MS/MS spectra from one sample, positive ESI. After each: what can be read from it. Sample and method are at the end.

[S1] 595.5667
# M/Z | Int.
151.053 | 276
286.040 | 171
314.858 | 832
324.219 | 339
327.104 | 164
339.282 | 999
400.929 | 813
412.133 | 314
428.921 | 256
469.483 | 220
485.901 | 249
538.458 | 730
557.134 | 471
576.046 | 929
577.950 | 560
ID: Tentative composition C38H75O4+. It comes off at 63.5 min.

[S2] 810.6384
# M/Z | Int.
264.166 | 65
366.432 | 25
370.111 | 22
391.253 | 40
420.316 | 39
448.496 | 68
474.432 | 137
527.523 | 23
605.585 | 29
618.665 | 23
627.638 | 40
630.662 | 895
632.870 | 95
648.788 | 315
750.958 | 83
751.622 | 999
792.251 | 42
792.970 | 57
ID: A weak lead: PE 42:2, C47H90NO8P, [M+H-H2O]+. It comes off at 63.6 min.

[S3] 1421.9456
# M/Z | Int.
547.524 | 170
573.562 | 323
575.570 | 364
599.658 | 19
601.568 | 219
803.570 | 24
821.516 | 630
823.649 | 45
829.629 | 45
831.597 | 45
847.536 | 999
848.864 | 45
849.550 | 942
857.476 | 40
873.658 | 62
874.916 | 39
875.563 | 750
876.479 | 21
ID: Tentative composition C77H140NaO17P2+. Another ion of the same compound would help confirm this. Some main peaks are unassigned, so the spectrum may be mixed. It comes off at 63.7 min.

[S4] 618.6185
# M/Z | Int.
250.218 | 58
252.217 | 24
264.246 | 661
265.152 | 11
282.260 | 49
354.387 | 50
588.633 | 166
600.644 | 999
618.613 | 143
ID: Likely inorganic or metal-containing ion. (p = 0.80). It comes off at 63.8 min.

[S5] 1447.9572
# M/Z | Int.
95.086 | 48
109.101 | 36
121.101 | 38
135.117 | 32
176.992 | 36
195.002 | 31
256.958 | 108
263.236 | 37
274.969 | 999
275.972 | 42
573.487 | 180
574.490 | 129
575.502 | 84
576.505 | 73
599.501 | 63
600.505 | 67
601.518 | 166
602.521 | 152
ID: Tentative composition C79H142NaO17P2+. (p = 0.66). It comes off at 63.9 min.
Peak assignments: 95.086 C7H11+; 256.958 C3H8NaO8P2+; 274.969 C3H10NaO9P2+

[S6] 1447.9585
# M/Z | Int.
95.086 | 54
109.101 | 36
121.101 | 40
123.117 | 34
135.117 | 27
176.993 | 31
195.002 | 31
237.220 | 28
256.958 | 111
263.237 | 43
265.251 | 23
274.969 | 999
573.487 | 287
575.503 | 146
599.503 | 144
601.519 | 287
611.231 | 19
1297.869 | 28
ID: Tentative composition C79H142NaO17P2+. (p = 0.66). It comes off at 64.0 min.
Peak assignments: 95.086 C7H11+; 256.958 C3H8NaO8P2+; 263.237 C18H31O+; 274.969 C3H10NaO9P2+

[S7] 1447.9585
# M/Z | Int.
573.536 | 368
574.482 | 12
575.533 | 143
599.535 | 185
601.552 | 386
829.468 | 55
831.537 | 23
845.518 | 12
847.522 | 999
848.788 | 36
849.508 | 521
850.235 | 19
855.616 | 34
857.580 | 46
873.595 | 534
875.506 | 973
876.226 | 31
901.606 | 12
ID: Tentative composition C79H142NaO17P2+. Another ion of the same compound would help confirm this. Some main peaks are unassigned, so the spectrum may be mixed. It comes off at 64.0 min.

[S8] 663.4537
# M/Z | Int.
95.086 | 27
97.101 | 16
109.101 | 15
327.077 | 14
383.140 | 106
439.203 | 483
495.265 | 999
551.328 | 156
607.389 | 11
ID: Likely Tris(2,4-di-tert-butylphenyl)phosphate, CC(C)(C)c1ccc(OP(=O)(Oc2ccc(C(C)(C)C)cc2C(C)(C)C)Oc2ccc(C(C)(C)C)cc2C(C)(C)C)c(C(C)(C)C)c1 or a close isomer (C42H63O4P, [M+H]+). Class: Organic phosphoric acids and derivatives. (p = 0.83). It comes off at 64.0 min.
Ranked candidates for C42H63O4P [M+H]+: Tris(2,4-di-tert-butylphenyl)phosphate, CC(C)(C)c1ccc(OP(=O)(Oc2ccc(C(C)(C)C)cc2C(C)(C)C)Oc2ccc(C(C)(C)C)cc2C(C)(C)C)c(C(C)(C)C)c1, p=43%; tris(3,5-ditert-butylphenyl) phosphate, CC(C)(C)c1cc(OP(=O)(Oc2cc(C(C)(C)C)cc(C(C)(C)C)c2)Oc2cc(C(C)(C)C)cc(C(C)(C)C)c2)cc(C(C)(C)C)c1, p=3%; something else, p=54%
Peak assignments: 383.140 C22H24O4P+; 439.203 C26H32O4P+; 495.265 C30H40O4P+; 551.328 C34H48O4P+

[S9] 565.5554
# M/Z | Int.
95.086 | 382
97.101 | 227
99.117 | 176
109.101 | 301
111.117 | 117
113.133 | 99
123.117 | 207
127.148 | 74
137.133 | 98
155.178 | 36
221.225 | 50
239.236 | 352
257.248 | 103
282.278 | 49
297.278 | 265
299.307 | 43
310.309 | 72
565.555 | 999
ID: Tentative formulas, best first: C37H73O3+ (82% of fragment height). The first would be C37H72O3 as [M+H]+. Assuming C37H73O3+: assigned ions: 297.278 C19H37O2+, 257.248 C16H33O2+, 239.236 C16H31O+, 221.225 C16H29+, 137.133 C10H17+, 127.148 C9H19+, 123.117 C9H15+, 113.133 C8H17+, 111.117 C8H15+, 109.101 C8H13+, 99.117 C7H15+, 97.101 C7H13+, 95.086 C7H11+. It comes off at 64.1 min.

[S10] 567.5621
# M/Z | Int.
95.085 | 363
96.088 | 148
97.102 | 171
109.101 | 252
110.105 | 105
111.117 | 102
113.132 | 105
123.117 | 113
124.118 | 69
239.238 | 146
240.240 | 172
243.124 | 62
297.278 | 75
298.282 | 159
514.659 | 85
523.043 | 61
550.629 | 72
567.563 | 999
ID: Fragments with one fitting formula: 123.117 C9H15+, 113.132 C8H17+, 111.117 C8H15+, 109.101 C8H13+, 97.102 C7H13+, 95.085 C7H11+. It comes off at 64.3 min.

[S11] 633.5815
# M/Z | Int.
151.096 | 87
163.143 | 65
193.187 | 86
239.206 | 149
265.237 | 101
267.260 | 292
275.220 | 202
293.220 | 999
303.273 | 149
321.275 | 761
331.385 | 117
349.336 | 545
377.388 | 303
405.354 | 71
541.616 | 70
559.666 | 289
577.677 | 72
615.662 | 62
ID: Tentative composition C41H77O4+. A better scan would help confirm this. It comes off at 64.3 min.

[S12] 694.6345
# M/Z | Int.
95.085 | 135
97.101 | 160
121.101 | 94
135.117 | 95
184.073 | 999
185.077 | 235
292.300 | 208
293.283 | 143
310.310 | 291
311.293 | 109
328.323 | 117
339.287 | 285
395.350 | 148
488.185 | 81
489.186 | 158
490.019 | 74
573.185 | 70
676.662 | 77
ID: Fragments with one fitting formula: 135.117 C10H15+, 121.101 C9H13+, 97.101 C7H13+, 95.085 C7H11+. It comes off at 64.4 min.

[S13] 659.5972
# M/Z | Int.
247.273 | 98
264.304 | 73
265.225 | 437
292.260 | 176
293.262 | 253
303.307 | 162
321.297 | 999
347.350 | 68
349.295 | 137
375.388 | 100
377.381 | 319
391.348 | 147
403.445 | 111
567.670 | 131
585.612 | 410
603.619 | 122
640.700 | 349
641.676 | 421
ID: The ion is C43H79O4+. A better scan would help confirm this. It comes off at 64.4 min.

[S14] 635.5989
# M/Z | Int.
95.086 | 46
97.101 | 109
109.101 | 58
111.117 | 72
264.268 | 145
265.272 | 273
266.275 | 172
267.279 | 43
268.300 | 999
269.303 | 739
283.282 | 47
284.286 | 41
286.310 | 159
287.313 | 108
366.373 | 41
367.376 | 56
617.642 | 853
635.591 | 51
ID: Fragments with one fitting formula: 111.117 C8H15+, 109.101 C8H13+, 97.101 C7H13+. It comes off at 64.6 min.

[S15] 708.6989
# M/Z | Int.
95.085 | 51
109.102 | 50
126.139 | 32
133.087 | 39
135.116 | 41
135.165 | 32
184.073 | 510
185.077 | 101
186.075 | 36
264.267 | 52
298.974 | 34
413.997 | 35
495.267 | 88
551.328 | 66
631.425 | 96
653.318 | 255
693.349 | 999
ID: Fragments with one fitting formula: 109.102 C8H13+, 95.085 C7H11+. It comes off at 64.6 min.

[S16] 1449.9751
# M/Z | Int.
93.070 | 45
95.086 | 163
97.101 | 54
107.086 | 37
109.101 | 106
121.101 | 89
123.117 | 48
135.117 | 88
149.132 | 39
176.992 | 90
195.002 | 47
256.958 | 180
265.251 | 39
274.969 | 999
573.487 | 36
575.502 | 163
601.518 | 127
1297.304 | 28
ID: Tentative composition C79H144NaO17P2+. (p = 0.64). It comes off at 64.9 min.
Peak assignments: 93.070 C7H9+; 95.086 C7H11+; 97.101 C7H13+; 109.101 C8H13+; 121.101 C9H13+; 123.117 C9H15+; 135.117 C10H15+; 176.992 C3H7NaO5P+; 195.002 C3H9NaO6P+; 256.958 C3H8NaO8P2+; 274.969 C3H10NaO9P2+

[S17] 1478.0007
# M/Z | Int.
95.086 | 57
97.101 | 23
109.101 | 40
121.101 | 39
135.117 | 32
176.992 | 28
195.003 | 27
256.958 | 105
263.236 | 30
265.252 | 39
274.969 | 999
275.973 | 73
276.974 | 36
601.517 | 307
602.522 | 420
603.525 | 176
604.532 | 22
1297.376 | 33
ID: A weak lead: CL 72:5, C81H148O17P2, [M+Na]+. (p = 0.55). It comes off at 65.0 min.
Peak assignments: 95.086 C7H11+; 109.101 C8H13+; 256.958 C3H8NaO8P2+; 274.969 C3H10NaO9P2+

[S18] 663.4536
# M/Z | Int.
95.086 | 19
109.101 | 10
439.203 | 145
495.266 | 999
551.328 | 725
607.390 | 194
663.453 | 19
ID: [M+H]+ of C42H63O4P, probably Tris(2,4-di-tert-butylphenyl)phosphate, CC(C)(C)c1ccc(OP(=O)(Oc2ccc(C(C)(C)C)cc2C(C)(C)C)Oc2ccc(C(C)(C)C)cc2C(C)(C)C)c(C(C)(C)C)c1. Class: Organic phosphoric acids and derivatives. (p = 0.80). It comes off at 65.0 min.
Ranked candidates for C42H63O4P [M+H]+: Tris(2,4-di-tert-butylphenyl)phosphate, CC(C)(C)c1ccc(OP(=O)(Oc2ccc(C(C)(C)C)cc2C(C)(C)C)Oc2ccc(C(C)(C)C)cc2C(C)(C)C)c(C(C)(C)C)c1, p=80%; tris(3,5-ditert-butylphenyl) phosphate, CC(C)(C)c1cc(OP(=O)(Oc2cc(C(C)(C)C)cc(C(C)(C)C)c2)Oc2cc(C(C)(C)C)cc(C(C)(C)C)c2)cc(C(C)(C)C)c1, p=4%; something else, p=16%
Peak assignments: 439.203 C26H32O4P+; 495.266 C30H40O4P+; 551.328 C34H48O4P+; 607.390 C38H56O4P+ (loss of C4H8); 663.453 C42H64O4P+ precursor

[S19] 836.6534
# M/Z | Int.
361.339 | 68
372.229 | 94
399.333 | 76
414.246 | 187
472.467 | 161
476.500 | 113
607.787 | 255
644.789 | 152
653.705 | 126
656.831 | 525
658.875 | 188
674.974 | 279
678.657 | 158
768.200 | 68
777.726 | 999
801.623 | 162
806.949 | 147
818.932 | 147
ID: The ion is C49H91NO7P+. A better scan would help confirm this. It comes off at 65.0 min.

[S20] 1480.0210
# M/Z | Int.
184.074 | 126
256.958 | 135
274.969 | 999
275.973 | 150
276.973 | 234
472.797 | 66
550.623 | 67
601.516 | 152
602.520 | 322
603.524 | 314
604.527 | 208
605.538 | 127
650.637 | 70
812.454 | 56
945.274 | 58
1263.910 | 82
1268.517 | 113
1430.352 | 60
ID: Tentative composition C81H148NaO17P2+. What was isolated is the M+2 isotope of that ion. It comes off at 65.3 min.

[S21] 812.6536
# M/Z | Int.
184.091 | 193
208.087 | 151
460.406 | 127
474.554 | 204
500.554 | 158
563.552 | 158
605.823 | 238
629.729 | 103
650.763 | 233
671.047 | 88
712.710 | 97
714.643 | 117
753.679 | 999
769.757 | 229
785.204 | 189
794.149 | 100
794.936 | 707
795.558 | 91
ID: Tentative composition C47H91NO7P+. It comes off at 65.4 min.

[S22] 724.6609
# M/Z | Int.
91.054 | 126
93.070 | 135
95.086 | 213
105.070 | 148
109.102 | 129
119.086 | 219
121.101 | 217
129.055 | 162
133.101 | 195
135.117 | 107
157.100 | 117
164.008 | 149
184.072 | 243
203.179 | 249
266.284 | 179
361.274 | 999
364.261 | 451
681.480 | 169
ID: Fragments with one fitting formula: 135.117 C10H15+, 133.101 C10H13+, 129.055 C6H9O3+, 121.101 C9H13+, 119.086 C9H11+, 109.102 C8H13+, 105.070 C8H9+, 95.086 C7H11+, 93.070 C7H9+, 91.054 C7H7+. It comes off at 65.5 min.

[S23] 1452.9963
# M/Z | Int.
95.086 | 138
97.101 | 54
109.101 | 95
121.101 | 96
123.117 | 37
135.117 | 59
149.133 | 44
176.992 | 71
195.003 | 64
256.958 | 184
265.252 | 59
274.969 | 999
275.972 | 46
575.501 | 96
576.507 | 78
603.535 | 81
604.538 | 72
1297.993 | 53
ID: Fragments with one fitting formula: 135.117 C10H15+, 121.101 C9H13+, 109.101 C8H13+, 97.101 C7H13+, 95.086 C7H11+. It comes off at 65.5 min.

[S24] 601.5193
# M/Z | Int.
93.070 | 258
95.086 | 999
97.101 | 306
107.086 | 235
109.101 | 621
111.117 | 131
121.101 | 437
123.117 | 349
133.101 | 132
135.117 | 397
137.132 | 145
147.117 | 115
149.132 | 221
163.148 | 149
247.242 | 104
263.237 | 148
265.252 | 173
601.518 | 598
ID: Likely formula C39H70O5 ([M+H-H2O]+, ion C39H69O4+). (p = 0.84). It comes off at 65.6 min.
Peak assignments: 93.070 C7H9+; 95.086 C7H11+; 97.101 C7H13+; 107.086 C8H11+; 109.101 C8H13+; 111.117 C8H15+; 121.101 C9H13+; 123.117 C9H15+; 133.101 C10H13+; 135.117 C10H15+; 137.132 C10H17+; 147.117 C11H15+; 149.132 C11H17+; 163.148 C12H19+; 247.242 C18H31+; 263.237 C18H31O+; 265.252 C18H33O+; 601.518 C39H69O4+ precursor

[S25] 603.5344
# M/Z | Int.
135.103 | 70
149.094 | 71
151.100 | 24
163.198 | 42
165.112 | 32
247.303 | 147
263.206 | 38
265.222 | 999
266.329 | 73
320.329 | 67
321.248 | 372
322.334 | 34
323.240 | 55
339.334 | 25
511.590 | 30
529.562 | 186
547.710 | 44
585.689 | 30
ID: Tentative composition C39H71O4+. It comes off at 65.7 min.

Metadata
Sample origin: Homo sapiens
Instrument: LTQ Orbitrap Velos
Sample: method: lipidomics LC-MS/MS, positive mode, C18 column, LTQ Orbitrap Velos; time: 48 h; treatment: mock infection; extract: MPLEx chloroform/methanol, organic phase (lipids); strain: Calu-3; material: cultured lung cells, lipid extract
Title: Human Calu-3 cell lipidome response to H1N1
Keywords: omics, lipidomics, H7N9
MassIVE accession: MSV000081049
